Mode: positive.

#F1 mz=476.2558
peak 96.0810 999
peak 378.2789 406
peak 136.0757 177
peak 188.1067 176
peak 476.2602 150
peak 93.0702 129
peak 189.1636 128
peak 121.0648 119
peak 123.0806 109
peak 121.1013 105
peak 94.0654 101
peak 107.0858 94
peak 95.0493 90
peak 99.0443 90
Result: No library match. Tentative formulas, best first: C26H39NO5P+, score 0.17. Mass differences fit H3PO4 to 378.2789. By mass alone: 121.1013 C9H13+, 96.0810 C6H10N+, 93.0702 C7H9+. Retention 8.4 min.

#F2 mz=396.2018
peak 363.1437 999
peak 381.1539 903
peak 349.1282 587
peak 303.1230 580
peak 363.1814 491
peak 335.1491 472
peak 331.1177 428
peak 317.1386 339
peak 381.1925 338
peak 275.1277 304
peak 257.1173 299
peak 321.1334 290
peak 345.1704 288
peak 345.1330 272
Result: The ion is C20H30NO7+. Retention 5.5 min.

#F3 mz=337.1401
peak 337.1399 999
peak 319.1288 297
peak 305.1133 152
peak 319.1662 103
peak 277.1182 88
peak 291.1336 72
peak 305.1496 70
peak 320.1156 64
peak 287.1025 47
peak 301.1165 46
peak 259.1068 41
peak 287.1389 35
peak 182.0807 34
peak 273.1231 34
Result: Tentative composition C16H21N2O6+. Retention 2.9 min.

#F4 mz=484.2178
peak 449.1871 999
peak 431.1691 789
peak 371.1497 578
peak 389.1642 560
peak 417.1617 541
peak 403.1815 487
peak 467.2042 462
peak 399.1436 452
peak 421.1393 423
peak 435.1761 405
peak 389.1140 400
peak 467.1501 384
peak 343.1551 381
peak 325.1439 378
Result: The ion is C23H34NO10+. Retention 5.2 min.

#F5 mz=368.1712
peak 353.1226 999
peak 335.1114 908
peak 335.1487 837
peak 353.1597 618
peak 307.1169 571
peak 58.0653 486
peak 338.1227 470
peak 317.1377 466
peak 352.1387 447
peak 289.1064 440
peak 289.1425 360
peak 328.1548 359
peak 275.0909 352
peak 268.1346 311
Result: Tentative composition C18H26NO7+. Retention 4.0 min.

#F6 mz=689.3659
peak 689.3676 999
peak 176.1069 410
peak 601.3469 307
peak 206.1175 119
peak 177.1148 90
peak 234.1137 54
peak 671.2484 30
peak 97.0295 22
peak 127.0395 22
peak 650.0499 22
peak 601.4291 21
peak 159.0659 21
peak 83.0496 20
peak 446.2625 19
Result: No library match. Tentative formulas, best first: C36H53N2O11+, score 0.09. By mass alone: 127.0395 C6H7O3+. Retention 5.4 min.

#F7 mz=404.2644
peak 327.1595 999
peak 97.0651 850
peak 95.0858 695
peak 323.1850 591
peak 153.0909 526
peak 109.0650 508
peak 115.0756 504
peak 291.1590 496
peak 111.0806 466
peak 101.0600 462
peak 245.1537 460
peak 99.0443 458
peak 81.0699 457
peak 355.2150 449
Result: C20H38NO7+; most likely C20H34O7 as [M+NH4]+. No structure assigned. Retention 9.0 min.

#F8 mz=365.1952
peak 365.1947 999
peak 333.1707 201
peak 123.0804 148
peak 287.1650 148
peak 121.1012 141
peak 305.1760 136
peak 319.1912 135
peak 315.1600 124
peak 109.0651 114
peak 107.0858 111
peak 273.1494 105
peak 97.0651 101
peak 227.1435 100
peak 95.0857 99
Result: Tentative composition C20H29O6+. Retention 8.7 min.

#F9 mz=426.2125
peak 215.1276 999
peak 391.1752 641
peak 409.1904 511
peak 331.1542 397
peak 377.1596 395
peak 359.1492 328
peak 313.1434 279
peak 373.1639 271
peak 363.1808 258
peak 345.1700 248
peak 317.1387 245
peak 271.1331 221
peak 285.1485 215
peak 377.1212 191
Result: C21H32NO8+; most likely C21H28O8 as [M+NH4]+. No structure assigned. A better scan would help confirm this. Retention 6.3 min.

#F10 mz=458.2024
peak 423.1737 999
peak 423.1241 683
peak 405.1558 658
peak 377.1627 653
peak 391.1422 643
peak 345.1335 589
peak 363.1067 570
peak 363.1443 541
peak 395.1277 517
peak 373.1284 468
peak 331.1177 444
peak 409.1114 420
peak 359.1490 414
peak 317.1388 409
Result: The ion is C21H32NO10+. Retention 4.5 min.

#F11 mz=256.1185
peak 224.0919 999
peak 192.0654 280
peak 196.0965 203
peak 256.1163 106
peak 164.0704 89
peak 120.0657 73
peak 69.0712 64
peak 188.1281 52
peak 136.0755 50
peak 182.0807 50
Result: Likely calcium adduct ion: CaC9H23NO3Na+. Retention 4.2 min.

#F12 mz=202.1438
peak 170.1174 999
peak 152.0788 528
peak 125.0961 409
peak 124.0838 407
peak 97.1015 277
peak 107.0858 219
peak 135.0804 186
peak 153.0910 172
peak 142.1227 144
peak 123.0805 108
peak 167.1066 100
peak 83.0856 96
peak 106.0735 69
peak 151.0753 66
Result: C10H20NO3+; most likely C10H19NO3 as [M+H]+. No structure assigned. Retention 5.1 min.
Structure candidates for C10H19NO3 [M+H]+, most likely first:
0.27 methyl 9-amino-9-oxononanoate, COC(=O)CCCCCCCC(N)=O
0.73 none of these

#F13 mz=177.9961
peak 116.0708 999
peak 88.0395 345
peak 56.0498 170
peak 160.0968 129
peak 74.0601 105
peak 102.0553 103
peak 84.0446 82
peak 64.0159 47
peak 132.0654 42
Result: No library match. Formula: undetermined. Retention 0.7 min.

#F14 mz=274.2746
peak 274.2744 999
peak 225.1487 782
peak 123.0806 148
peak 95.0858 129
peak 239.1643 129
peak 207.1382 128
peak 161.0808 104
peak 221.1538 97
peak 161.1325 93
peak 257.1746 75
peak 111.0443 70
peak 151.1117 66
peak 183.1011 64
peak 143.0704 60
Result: Tentative composition C16H36NO2+. Retention 7.2 min.

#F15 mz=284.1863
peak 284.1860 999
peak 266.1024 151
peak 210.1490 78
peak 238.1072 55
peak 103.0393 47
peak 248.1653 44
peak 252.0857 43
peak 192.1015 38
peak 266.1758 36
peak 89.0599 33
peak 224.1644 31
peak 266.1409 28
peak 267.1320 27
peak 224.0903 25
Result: Tentative composition C15H26NO4+. Retention 2.9 min.

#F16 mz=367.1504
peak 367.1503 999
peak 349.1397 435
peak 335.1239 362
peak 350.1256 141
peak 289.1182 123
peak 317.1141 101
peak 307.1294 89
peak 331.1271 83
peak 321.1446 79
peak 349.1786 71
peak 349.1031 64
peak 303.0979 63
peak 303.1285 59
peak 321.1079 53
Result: C17H23N2O7+; most likely C17H22N2O7 as [M+H]+. No structure assigned. A better scan would help confirm this. Retention 2.7 min.

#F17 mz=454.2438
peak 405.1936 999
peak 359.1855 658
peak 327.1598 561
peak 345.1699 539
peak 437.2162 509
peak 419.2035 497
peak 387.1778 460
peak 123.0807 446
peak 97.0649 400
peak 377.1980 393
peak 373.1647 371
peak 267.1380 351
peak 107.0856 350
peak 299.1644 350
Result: Tentative composition C23H36NO8+. Retention 8.3 min.

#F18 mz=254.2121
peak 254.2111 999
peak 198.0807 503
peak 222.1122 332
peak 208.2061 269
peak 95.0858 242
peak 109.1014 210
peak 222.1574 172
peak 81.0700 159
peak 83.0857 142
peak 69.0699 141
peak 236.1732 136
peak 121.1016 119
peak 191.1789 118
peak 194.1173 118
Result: The ion is C15H28NO2+. Retention 9.0 min.

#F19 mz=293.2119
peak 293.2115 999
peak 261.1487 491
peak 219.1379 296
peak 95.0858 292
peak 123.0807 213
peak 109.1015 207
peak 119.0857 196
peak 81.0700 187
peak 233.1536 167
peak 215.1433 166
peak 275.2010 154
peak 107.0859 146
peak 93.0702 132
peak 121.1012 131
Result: The ion is C18H29O3+. Retention 9.3 min.

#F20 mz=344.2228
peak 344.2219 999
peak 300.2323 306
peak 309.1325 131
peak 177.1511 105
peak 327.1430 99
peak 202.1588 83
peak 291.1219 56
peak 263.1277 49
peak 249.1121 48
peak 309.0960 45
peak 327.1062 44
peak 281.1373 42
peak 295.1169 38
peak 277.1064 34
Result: The ion is C21H30NO3+. A better scan would help confirm this. Retention 4.5 min.

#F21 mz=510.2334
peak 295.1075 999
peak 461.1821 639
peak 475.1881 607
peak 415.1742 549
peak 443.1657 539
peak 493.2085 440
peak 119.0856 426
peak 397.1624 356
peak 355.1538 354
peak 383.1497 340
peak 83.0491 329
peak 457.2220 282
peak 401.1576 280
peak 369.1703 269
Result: Tentative composition C25H36NO10+. Retention 6.7 min.

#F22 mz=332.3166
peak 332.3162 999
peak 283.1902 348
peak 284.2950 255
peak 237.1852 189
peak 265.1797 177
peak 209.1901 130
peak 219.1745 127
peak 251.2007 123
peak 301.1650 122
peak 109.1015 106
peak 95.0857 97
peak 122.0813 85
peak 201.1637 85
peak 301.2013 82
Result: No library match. Formula: undetermined. By mass alone: 122.0813 C4H12NO3+, 109.1015 C8H13+, 95.0857 C7H11+. Retention 8.5 min.

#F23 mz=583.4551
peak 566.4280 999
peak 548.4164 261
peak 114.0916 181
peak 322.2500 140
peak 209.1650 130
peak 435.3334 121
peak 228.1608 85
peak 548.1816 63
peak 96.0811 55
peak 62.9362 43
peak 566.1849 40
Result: C30H59N6O5+; most likely C30H55N5O5 as [M+NH4]+. No structure assigned. Retention 4.3 min.
Structure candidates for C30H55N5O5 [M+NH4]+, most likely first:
0.49 O=C1CCCCCNC(=O)CCCCCNC(=O)CCCCCNC(=O)CCCCCNC(=O)CCCCCN1
0.51 none of these

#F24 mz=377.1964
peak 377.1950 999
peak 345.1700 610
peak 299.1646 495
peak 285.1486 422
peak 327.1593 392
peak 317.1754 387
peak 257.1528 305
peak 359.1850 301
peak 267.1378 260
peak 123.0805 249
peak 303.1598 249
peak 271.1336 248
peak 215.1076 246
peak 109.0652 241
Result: C21H29O6+; most likely C21H28O6 as [M+H]+. No structure assigned. Likely class: Prenol lipids. A better scan would help confirm this. Retention 8.3 min.

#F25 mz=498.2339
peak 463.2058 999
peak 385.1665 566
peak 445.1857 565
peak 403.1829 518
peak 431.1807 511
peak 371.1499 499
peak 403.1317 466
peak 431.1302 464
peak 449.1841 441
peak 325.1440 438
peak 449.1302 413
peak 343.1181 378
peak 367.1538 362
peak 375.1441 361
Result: Tentative composition C24H36NO10+. Retention 5.8 min.

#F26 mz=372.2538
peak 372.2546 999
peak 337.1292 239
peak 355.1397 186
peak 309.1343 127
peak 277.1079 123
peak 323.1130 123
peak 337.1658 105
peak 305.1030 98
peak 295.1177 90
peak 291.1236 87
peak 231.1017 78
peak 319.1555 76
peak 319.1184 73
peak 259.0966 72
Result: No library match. Formula: undetermined. Retention 4.9 min.

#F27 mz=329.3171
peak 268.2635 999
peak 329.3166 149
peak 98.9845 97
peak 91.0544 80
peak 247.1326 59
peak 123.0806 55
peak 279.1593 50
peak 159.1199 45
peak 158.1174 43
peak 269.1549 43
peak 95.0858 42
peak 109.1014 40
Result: C19H41N2O2+; most likely C19H40N2O2 as [M+H]+. No structure assigned. Retention 8.2 min.
Structure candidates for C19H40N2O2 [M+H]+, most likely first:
0.20 N,N-dimethyl-3-(tetradecanoylamino)propan-1-amine oxide, CCCCCCCCCCCCCC(=O)NCCC[N+](C)(C)[O-]
0.80 none of these

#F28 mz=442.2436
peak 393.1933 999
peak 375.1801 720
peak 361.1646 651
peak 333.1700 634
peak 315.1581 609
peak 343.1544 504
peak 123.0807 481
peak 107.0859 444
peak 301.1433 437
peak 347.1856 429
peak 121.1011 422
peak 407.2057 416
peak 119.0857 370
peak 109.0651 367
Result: C22H36NO8+; most likely C22H32O8 as [M+NH4]+. No structure assigned. Retention 8.5 min.

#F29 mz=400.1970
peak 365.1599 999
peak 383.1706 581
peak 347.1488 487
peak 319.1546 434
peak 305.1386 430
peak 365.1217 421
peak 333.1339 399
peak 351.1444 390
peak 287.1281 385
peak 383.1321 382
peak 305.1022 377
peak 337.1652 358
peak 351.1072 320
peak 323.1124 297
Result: Tentative composition C19H30NO8+. This ion alone may not settle the call. Retention 5.2 min.

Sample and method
Listed for the study as a whole: environmental samples, Synechococcus
Acquired on: Q Exactive
Method: positive mode, Q Exactive, MS2 DDA
Material: marine DOM extract only
Project: DOM LCMS Interlab Ring Trial - Lab 2
MassIVE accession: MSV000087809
